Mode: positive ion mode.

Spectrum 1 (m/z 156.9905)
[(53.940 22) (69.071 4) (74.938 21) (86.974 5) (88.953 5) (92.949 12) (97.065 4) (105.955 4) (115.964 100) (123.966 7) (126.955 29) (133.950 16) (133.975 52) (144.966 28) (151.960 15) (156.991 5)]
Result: Reads as inorganic or metal-containing ion. Confidence 0.80. Elutes at 7.1 min.

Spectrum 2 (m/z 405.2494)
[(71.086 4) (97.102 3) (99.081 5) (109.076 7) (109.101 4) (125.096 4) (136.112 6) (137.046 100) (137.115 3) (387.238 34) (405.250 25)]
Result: Ion C21H33N4O4+, likely [M+H]+ of C21H32N4O4; structure open. Confidence 0.78. Elutes at 7.2 min.
Assigned peaks: 99.081 C6H11O+; 109.076 C6H9N2+; 125.096 C8H13O+; 136.112 C9H14N+; 137.046 C5H5N4O+; 405.250 C21H33N4O4+ (precursor)
Chance of each structure for C21H32N4O4 [M+H]+: O=C(O)CCCCCCCCCCCCCCC(=O)n1cnc2c(=O)[nH]cnc21 (in silico) (7%); CCCCCCC(C(=O)CCCCCCCC(=O)O)n1cnc2c(=O)[nH]cnc21 (in silico) (3%); other (90%)

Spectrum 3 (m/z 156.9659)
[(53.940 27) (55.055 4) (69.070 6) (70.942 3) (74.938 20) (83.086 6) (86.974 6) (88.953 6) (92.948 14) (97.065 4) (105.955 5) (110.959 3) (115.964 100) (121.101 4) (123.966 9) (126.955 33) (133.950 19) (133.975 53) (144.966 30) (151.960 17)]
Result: Reads as inorganic or metal-containing ion. Confidence 0.80. Elutes at 7.2 min.

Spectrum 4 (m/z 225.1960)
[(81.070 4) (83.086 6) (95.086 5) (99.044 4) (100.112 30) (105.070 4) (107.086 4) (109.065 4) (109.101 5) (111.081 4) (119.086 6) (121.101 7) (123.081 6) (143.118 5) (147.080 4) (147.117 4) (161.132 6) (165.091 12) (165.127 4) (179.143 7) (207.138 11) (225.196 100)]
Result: Tentatively Dicyclohexylurea, O=C(NC1CCCCC1)NC1CCCCC1 (C13H24N2O, [M+H]+). Confidence 0.68. Elutes at 7.4 min.
Assigned peaks: 81.070 C6H9+; 83.086 C6H11+; 95.086 C7H11+; 100.112 C6H14N+; 105.070 C8H9+; 107.086 C8H11+; 109.065 C7H9O+; 109.101 C8H13+; 111.081 C7H11O+; 119.086 C9H11+; 121.101 C9H13+; 123.081 C8H11O+; 143.118 C7H15N2O+; 147.117 C11H15+; 161.132 C12H17+; 165.127 C11H17O+; 179.143 C12H19O+; 225.196 C13H25N2O+ (precursor)
Chance of each structure for C13H24N2O [M+H]+: Dicyclohexylurea, O=C(NC1CCCCC1)NC1CCCCC1 (68%); other (32%)

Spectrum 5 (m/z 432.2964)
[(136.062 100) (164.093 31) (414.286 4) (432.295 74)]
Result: Ion C23H38N5O3+, likely [M+H]+ of C23H37N5O3; structure open. Confidence 0.89. Elutes at 7.6 min.
Assigned peaks: 136.062 C5H6N5+; 164.093 C7H10N5+; 432.295 C23H38N5O3+ (precursor)
Chance of each structure for C23H37N5O3 [M+H]+: O=C(O)CCCCCCCCCCCCCCCCC(=O)Nc1ncnc2nc[nH]c12 (in silico) (14%); 10-(6-aminopurin-9-yl)-8-oxooctadecanoic acid, CCCCCCCCC(CC(=O)CCCCCCC(=O)O)n1cnc2c(N)ncnc21 (11%); 9-(6-aminopurin-9-yl)-8-oxooctadecanoic acid, CCCCCCCCCC(C(=O)CCCCCCC(=O)O)n1cnc2c(N)ncnc21 (7%); other (68%)

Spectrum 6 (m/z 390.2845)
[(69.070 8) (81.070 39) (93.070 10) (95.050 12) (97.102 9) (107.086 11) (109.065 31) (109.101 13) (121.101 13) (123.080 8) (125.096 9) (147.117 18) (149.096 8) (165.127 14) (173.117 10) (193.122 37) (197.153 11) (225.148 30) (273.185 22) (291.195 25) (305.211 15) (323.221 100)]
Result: Ion C20H40NO6+, likely [M+NH4]+ of C20H36O6; structure open. Confidence 0.89. Elutes at 7.6 min.
Assigned peaks: 69.070 C5H9+; 81.070 C6H9+; 93.070 C7H9+; 95.050 C6H7O+; 97.102 C7H13+; 107.086 C8H11+; 109.065 C7H9O+; 109.101 C8H13+; 121.101 C9H13+; 123.080 C8H11O+; 125.096 C8H13O+; 147.117 C11H15+; 149.096 C10H13O+; 165.127 C11H17O+; 173.117 C9H17O3+; 193.122 C12H17O2+; 197.153 C12H21O2+; 273.185 C18H25O2+; 291.195 C18H27O3+; 305.211 C19H29O3+; 323.221 C19H31O4+

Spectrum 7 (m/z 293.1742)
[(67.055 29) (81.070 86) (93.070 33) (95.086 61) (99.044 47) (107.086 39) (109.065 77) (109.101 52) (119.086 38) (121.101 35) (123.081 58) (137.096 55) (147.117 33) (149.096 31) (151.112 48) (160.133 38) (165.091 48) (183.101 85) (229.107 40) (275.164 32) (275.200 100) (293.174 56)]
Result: Composition C17H25O4+; not identified further. Confidence 0.98. Elutes at 7.8 min.
Assigned peaks: 67.055 C5H7+; 81.070 C6H9+; 93.070 C7H9+; 95.086 C7H11+; 99.044 C5H7O2+; 107.086 C8H11+; 109.065 C7H9O+; 109.101 C8H13+; 119.086 C9H11+; 121.101 C9H13+; 123.081 C8H11O+; 137.096 C9H13O+; 147.117 C11H15+; 149.096 C10H13O+; 151.112 C10H15O+; 165.091 C10H13O2+; 183.101 C10H15O3+; 275.164 C17H23O3+; 293.174 C17H25O4+ (precursor)

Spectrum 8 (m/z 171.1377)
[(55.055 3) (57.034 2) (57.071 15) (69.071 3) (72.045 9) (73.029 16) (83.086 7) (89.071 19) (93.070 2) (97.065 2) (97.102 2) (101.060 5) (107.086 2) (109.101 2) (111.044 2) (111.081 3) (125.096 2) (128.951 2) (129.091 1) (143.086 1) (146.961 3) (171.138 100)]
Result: Ion C10H19O2+, likely [M+H]+ of C10H18O2; structure open. Confidence 0.94. Elutes at 7.8 min.
Assigned peaks: 55.055 C4H7+; 57.034 C3H5O+; 57.071 C4H9+; 69.071 C5H9+; 73.029 C3H5O2+; 83.086 C6H11+; 93.070 C7H9+; 97.065 C6H9O+; 97.102 C7H13+; 101.060 C5H9O2+; 107.086 C8H11+; 109.101 C8H13+; 111.081 C7H11O+; 125.096 C8H13O+; 129.091 C7H13O2+; 171.138 C10H19O2+ (precursor)

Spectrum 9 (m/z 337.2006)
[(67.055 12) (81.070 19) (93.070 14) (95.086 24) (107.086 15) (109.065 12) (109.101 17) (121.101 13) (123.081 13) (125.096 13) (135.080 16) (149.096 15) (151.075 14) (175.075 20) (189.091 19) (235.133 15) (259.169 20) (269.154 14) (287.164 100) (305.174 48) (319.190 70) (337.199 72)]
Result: Mass differences fit CH4O to 305.174. By mass alone: 149.096 C10H13O+, 135.080 C9H11O+, 125.096 C8H13O+, 123.081 C8H11O+, 121.101 C9H13+, 109.101 C8H13+, 109.065 C7H9O+, 107.086 C8H11+, 95.086 C7H11+, 93.070 C7H9+, 81.070 C6H9+. No formula scored well. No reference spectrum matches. Elutes at 7.8 min.

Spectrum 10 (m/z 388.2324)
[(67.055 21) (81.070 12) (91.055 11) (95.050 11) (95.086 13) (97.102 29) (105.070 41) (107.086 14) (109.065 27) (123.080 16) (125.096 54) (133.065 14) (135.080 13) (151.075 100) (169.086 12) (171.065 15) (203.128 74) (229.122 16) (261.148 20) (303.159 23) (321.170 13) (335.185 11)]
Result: Ion C19H34NO7+, likely [M+NH4]+ of C19H30O7; structure open. Confidence 0.81. Elutes at 7.9 min.
Assigned peaks: 67.055 C5H7+; 81.070 C6H9+; 91.055 C7H7+; 95.050 C6H7O+; 95.086 C7H11+; 97.102 C7H13+; 105.070 C8H9+; 107.086 C8H11+; 109.065 C7H9O+; 123.080 C8H11O+; 125.096 C8H13O+; 133.065 C9H9O+; 135.080 C9H11O+; 151.075 C9H11O2+; 169.086 C9H13O3+; 171.065 C8H11O4+; 203.128 C10H19O4+; 261.148 C16H21O3+; 303.159 C18H23O4+; 321.170 C18H25O5+

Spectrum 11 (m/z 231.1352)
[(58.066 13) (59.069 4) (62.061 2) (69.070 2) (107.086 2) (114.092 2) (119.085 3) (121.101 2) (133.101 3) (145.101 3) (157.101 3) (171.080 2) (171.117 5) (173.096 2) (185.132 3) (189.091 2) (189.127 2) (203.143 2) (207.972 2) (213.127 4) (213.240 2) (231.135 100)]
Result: Composition C13H20NaO2+; not identified further. This ion alone may not settle the call. Confidence 0.98. Elutes at 7.9 min.
Assigned peaks: 69.070 C5H9+; 107.086 C8H11+; 119.085 C9H11+; 121.101 C9H13+; 133.101 C10H13+; 145.101 C11H13+; 157.101 C12H13+; 171.117 C13H15+; 189.127 C13H17O+; 231.135 C13H20NaO2+ (precursor)

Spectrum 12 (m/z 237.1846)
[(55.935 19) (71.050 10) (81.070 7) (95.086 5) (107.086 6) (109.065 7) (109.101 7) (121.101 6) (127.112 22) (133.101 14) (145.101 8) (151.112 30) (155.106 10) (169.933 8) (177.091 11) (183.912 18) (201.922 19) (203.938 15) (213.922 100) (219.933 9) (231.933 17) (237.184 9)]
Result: Composition C15H25O2+; not identified further. Some main peaks are unassigned, so the spectrum may be mixed. Elutes at 7.9 min.

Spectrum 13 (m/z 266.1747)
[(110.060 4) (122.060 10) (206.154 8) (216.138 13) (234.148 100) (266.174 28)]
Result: Ion C15H24NO3+, likely [M+H]+ of C15H23NO3; structure open. Confidence 0.78. Elutes at 7.9 min.
Assigned peaks: 122.060 C7H8NO+; 206.154 C13H20NO+; 216.138 C14H18NO+; 234.148 C14H20NO2+; 266.174 C15H24NO3+ (precursor)

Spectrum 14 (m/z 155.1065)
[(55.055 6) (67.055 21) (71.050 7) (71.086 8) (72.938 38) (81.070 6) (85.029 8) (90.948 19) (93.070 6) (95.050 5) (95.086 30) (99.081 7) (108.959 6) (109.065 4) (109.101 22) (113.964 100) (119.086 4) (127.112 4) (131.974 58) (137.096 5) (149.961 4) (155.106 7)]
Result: Ion C9H15O2+, likely [M+H]+ of C9H14O2; structure open. Some main peaks are unassigned, so the spectrum may be mixed. Elutes at 8.0 min.

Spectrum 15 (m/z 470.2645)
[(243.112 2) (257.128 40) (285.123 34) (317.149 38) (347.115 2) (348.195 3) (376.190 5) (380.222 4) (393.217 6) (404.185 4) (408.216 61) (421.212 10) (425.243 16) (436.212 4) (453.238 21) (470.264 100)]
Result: Composition C26H36N3O5+; not identified further. Elutes at 8.0 min.

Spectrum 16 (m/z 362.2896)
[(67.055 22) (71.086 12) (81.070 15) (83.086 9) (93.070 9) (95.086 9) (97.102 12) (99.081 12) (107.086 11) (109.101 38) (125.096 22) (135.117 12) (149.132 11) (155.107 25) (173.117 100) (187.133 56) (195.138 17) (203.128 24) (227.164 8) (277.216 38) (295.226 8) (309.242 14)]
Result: Ion C19H40NO5+, likely [M+NH4]+ of C19H36O5; structure open. Class: Fatty Acyls. Confidence 0.98. Elutes at 8.0 min.
Assigned peaks: 67.055 C5H7+; 71.086 C5H11+; 81.070 C6H9+; 83.086 C6H11+; 93.070 C7H9+; 95.086 C7H11+; 97.102 C7H13+; 99.081 C6H11O+; 107.086 C8H11+; 109.101 C8H13+; 125.096 C8H13O+; 135.117 C10H15+; 149.132 C11H17+; 155.107 C9H15O2+; 173.117 C9H17O3+; 187.133 C10H19O3+; 195.138 C12H19O2+; 203.128 C10H19O4+; 277.216 C18H29O2+; 295.226 C18H31O3+; 309.242 C19H33O3+

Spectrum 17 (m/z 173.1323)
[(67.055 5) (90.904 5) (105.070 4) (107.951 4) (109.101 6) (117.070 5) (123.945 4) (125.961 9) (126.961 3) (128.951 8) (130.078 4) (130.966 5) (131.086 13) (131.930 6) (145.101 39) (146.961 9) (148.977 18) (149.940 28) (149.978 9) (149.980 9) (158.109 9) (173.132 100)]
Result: Tentative composition C13H17+. Elutes at 8.1 min.

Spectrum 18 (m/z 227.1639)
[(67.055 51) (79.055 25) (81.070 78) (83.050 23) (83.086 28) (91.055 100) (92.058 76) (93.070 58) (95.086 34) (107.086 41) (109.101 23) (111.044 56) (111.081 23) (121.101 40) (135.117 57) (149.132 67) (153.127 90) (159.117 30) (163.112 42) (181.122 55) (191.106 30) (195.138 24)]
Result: Ion C13H23O3+, likely [M+H]+ of C13H22O3; structure open. Confidence 0.73. Elutes at 8.1 min.
Assigned peaks: 67.055 C5H7+; 79.055 C6H7+; 81.070 C6H9+; 83.050 C5H7O+; 83.086 C6H11+; 91.055 C7H7+; 93.070 C7H9+; 95.086 C7H11+; 107.086 C8H11+; 109.101 C8H13+; 111.044 C6H7O2+; 111.081 C7H11O+; 121.101 C9H13+; 135.117 C10H15+; 149.132 C11H17+; 153.127 C10H17O+; 159.117 C12H15+; 163.112 C11H15O+; 181.122 C11H17O2+; 195.138 C12H19O2+

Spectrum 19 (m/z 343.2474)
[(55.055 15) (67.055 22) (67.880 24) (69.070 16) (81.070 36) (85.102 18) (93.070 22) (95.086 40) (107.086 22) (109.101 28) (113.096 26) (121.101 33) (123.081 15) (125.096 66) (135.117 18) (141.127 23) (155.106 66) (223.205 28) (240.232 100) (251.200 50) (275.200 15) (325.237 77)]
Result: Ion C19H35O5+, likely [M+H]+ of C19H34O5; structure open. Confidence 0.79. Elutes at 8.1 min.
Assigned peaks: 55.055 C4H7+; 67.055 C5H7+; 69.070 C5H9+; 81.070 C6H9+; 85.102 C6H13+; 93.070 C7H9+; 95.086 C7H11+; 107.086 C8H11+; 109.101 C8H13+; 113.096 C7H13O+; 121.101 C9H13+; 123.081 C8H11O+; 125.096 C8H13O+; 135.117 C10H15+; 141.127 C9H17O+; 155.106 C9H15O2+; 223.205 C15H27O+; 251.200 C16H27O2+; 275.200 C18H27O2+; 325.237 C19H33O4+

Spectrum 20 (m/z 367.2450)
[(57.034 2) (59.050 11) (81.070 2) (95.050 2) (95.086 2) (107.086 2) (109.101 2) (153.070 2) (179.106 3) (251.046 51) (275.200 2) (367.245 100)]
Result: Composition C19H36NaO5+; not identified further. This ion alone may not settle the call. Elutes at 8.2 min.

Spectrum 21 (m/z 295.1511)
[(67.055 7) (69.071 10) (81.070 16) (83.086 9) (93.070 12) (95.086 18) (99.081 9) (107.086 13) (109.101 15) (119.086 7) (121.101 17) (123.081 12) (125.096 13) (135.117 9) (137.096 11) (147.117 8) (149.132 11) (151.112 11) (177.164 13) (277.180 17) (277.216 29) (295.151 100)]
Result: Tentative composition C14H24NaO5+. Confidence 0.52. Elutes at 8.2 min.
Assigned peaks: 67.055 C5H7+; 69.071 C5H9+; 81.070 C6H9+; 83.086 C6H11+; 93.070 C7H9+; 95.086 C7H11+; 99.081 C6H11O+; 107.086 C8H11+; 109.101 C8H13+; 119.086 C9H11+; 121.101 C9H13+; 123.081 C8H11O+; 125.096 C8H13O+; 135.117 C10H15+; 137.096 C9H13O+; 147.117 C11H15+; 149.132 C11H17+; 151.112 C10H15O+; 177.164 C13H21+; 295.151 C14H24NaO5+ (precursor)

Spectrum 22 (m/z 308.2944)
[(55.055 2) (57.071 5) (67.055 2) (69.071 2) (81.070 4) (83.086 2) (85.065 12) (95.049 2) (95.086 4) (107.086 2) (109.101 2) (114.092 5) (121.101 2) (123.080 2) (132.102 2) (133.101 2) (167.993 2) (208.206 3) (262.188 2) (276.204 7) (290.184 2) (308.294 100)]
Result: Tentative composition C20H38NO+. Confidence 0.80. Elutes at 8.2 min.
Assigned peaks: 55.055 C4H7+; 57.071 C4H9+; 67.055 C5H7+; 69.071 C5H9+; 81.070 C6H9+; 83.086 C6H11+; 85.065 C5H9O+; 95.049 C6H7O+; 95.086 C7H11+; 107.086 C8H11+; 109.101 C8H13+; 114.092 C6H12NO+; 121.101 C9H13+; 123.080 C8H11O+; 133.101 C10H13+; 208.206 C14H26N+; 308.294 C20H38NO+ (precursor)

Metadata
Source given for the study: environmental samples
MS platform: QExactive+
Material: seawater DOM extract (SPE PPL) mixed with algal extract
Treatment: algal extract only
Project: DOM LCMS Interlab Ring Trial - Lab 9
Repository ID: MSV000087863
